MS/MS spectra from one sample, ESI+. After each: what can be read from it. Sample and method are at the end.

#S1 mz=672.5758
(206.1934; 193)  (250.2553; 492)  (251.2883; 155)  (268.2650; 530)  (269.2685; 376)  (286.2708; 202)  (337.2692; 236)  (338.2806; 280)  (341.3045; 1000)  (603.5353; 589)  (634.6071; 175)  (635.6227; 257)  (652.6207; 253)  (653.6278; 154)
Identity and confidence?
Tentative composition C39H78NO7+. Elutes at 10.9 min.

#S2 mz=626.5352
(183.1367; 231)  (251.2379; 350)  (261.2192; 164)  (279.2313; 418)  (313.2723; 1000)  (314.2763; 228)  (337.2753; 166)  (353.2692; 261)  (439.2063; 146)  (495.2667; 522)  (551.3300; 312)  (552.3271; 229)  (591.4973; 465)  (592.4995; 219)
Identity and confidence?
C37H72NO6+; most likely C37H68O6 as [M+NH4]+. No structure assigned. Likely class: Glycerolipids. (p = 0.97). Elutes at 10.6 min.
Annotated peaks: m/z 251.2379 C17H31O+; m/z 279.2313 C18H31O2+; m/z 313.2723 C19H37O3+; m/z 337.2753 C24H35N+•; m/z 353.2692 C21H37O4+; m/z 591.4973 C37H67O5+ (loss of H2O + NH3)

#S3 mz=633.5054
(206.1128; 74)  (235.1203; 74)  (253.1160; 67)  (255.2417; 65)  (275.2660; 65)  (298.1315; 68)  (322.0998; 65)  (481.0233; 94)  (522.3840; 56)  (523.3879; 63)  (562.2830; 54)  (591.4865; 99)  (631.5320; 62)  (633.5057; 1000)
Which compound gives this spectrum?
Tentative composition C37H70NaO6+. This ion alone may not settle the call. Elutes at 11.0 min.

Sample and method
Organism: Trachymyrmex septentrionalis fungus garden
Instrument: maXis
This injection: extract: dichloromethane/methanol; method: C18 reversed phase, ESI, maXis Q-TOF; material: fungus garden
Project: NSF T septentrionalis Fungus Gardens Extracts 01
